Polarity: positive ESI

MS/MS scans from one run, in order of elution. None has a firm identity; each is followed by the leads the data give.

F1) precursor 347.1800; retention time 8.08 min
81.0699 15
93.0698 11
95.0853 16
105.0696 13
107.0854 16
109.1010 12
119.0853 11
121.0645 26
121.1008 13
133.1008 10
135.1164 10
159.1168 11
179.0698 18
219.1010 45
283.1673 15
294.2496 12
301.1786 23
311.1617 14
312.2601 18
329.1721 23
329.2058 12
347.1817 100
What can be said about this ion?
Fragment formulas: 329.1721 C18H26NaO4+, 219.1010 C13H15O3+, 179.0698 C10H11O3+, 121.0645 C8H9O+, 107.0854 C8H11+, 95.0853 C7H11+. Tentative composition C18H28NaO5+.

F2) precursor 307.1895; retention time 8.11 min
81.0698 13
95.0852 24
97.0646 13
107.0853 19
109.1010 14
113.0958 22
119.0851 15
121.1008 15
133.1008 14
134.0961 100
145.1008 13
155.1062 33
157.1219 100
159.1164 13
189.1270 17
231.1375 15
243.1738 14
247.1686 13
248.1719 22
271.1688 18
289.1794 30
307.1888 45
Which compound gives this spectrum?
Neutral losses: H2O to 289.1794, 2 H2O to 271.1688, C2H4O2 to 247.1686, CH2O2 + H2O to 243.1738. Assigned ions: 289.1794 C18H25O3+, 157.1219 C9H17O2+, 155.1062 C9H15O2+. Ion formula C18H27O4+; adduct and structure open.

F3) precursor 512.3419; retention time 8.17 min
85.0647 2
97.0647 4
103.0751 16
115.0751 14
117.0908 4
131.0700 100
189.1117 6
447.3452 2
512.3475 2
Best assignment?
Fragments: 131.0700 C6H11O3+, 115.0751 C6H11O2+, 103.0751 C5H11O2+. Tentative composition C24H50NO10+.

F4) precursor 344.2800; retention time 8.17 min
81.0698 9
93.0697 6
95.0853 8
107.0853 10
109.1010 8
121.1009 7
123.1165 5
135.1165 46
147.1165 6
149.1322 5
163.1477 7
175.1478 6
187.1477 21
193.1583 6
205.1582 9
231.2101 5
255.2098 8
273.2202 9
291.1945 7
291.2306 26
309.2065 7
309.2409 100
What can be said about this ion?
Peaks explained: 309.2409 C19H33O3+, 291.2306 C19H31O2+, 135.1165 C10H15+. C19H38NO4+; most likely C19H34O4 as [M+NH4]+. No structure assigned.

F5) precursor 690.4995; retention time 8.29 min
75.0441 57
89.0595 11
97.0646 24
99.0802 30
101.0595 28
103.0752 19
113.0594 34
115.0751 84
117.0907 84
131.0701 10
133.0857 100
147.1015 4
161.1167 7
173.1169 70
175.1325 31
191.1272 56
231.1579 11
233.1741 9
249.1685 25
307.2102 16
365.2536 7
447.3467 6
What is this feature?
Fragments: 173.1169 C9H17O3+, 117.0907 C6H13O2+, 115.0751 C6H11O2+, 75.0441 C3H7O2+. C33H72NO13+; most likely C33H68O13 as [M+NH4]+. No structure assigned.

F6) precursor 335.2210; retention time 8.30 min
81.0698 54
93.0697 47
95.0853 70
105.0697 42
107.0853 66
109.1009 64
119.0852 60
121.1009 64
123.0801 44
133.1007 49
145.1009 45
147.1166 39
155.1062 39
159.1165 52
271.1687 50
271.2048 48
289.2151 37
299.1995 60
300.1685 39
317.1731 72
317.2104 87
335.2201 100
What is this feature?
Neutral losses: H2O to 317.2104, 2 H2O to 299.1995, CH2O2 to 289.2151, CH2O2 + H2O to 271.2048. Peaks explained: 317.2104 C20H29O3+, 299.1995 C20H27O2+, 119.0852 C9H11+, 109.1009 C8H13+, 107.0853 C8H11+, 95.0853 C7H11+. C20H31O4+; most likely C20H30O4 as [M+H]+. No structure assigned.
Chance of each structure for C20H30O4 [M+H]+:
- 9,13-Epidioxy-8(14)-abieten-18-oic acid, CC(C)C12C=C3CCC4C(C)(C(=O)O)CCCC4(C)C3(CC1)OO2, p=0.06
- C=C1C(O)C23CCC4C(C)(C(=O)O)CCCC4(C)C2CCC1(O)C3, p=0.05
- C=CC1(C)CC(O)C2(CCC3C(C)(C(=O)O)CCCC3(C)C2=O)C1, p=0.05
- CC1(C(=O)O)CCCC2(C)C3=CCC4CC3(CCC12)CC4(O)CO, p=0.03
- none of these, p=0.81

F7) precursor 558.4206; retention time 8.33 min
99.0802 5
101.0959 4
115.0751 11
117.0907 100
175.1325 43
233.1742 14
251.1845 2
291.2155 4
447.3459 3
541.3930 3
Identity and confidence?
Assigned ions: 175.1325 C9H19O3+, 117.0907 C6H13O2+. Tentatively PPG (9), CC(O)COC(C)COC(C)COC(C)COC(C)COC(C)COC(C)COC(C)COC(C)CO (C27H56O10, [M+NH4]+).
Chance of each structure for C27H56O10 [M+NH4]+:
- PPG (9), CC(O)COC(C)COC(C)COC(C)COC(C)COC(C)COC(C)COC(C)COC(C)CO, p=0.67
- none of these, p=0.33

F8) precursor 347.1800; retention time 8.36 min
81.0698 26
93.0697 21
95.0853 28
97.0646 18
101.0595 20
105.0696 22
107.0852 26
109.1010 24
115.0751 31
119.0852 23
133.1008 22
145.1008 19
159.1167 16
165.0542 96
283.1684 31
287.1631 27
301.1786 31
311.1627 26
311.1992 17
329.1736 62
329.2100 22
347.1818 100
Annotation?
Small ions: 119.0852 C9H11+, 115.0751 C6H11O2+, 109.1010 C8H13+, 107.0852 C8H11+, 105.0696 C8H9+, 95.0853 C7H11+, 93.0697 C7H9+, 81.0698 C6H9+.
